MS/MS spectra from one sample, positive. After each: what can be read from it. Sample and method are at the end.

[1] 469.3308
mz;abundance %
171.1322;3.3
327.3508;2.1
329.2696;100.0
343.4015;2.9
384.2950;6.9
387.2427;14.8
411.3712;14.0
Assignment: Ion formula probably C28H46NaO4+. This scan alone may not settle the call. (p = 0.75). Eluted at 31.7 min.
Peak formulas, by exact mass: 329.2696 = C19H37O4+

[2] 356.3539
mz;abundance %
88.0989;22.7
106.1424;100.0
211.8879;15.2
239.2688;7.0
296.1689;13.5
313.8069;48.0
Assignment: Composition C22H46NO2+; not identified further. Some main peaks are unassigned, so the spectrum may be mixed. Eluted at 31.7 min.

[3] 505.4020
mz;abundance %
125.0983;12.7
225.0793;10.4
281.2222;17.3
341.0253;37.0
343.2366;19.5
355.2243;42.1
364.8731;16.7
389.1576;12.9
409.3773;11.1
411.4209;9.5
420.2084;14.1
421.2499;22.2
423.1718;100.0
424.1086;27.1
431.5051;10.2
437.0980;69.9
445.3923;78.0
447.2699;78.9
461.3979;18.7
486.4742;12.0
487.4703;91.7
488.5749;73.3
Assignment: Ion formula probably C30H53N2O4+. This scan alone may not settle the call. Some main peaks are unassigned, so the spectrum may be mixed. Eluted at 31.8 min.

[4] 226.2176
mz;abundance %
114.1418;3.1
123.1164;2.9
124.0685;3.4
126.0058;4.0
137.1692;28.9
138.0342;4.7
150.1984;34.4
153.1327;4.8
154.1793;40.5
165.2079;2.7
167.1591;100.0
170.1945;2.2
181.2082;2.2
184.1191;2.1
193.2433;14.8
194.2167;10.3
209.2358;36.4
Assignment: Ion formula probably C14H28NO+. This scan alone may not settle the call. Some main peaks are unassigned, so the spectrum may be mixed. Eluted at 31.7 min.

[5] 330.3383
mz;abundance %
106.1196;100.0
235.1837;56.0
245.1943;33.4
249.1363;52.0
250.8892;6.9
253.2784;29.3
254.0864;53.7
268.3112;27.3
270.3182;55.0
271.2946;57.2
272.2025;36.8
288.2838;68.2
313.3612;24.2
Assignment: Composition C20H44NO2+; not identified further. Some main peaks are unassigned, so the spectrum may be mixed. Eluted at 31.8 min.

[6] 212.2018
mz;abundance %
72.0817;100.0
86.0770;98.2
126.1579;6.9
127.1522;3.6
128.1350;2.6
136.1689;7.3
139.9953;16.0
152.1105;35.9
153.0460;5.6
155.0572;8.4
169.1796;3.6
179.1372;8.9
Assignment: Ion formula probably C13H26NO+. Some main peaks are unassigned, so the spectrum may be mixed. Eluted at 31.8 min.

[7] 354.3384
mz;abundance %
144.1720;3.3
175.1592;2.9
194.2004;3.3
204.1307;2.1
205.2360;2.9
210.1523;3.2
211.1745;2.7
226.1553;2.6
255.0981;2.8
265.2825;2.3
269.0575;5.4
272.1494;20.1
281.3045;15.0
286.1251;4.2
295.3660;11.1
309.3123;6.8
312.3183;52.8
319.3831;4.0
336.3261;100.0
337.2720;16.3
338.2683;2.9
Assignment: Composition C22H44NO2+; not identified further. Some main peaks are unassigned, so the spectrum may be mixed. Eluted at 31.7 min.

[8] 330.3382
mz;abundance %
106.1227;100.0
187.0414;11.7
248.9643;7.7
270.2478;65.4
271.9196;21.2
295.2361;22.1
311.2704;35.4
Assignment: C20H44NO2+; most likely C20H40O2 as [M+NH4]+. No structure assigned. Some main peaks are unassigned, so the spectrum may be mixed. Eluted at 31.7 min.

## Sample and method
Source: Homo sapiens
Acquired on: LTQ Orbitrap Velos
Material: cells
Treatment: viral protein NSP11 plasmid
Strain: HEK293T
Time: 48 h
Dataset: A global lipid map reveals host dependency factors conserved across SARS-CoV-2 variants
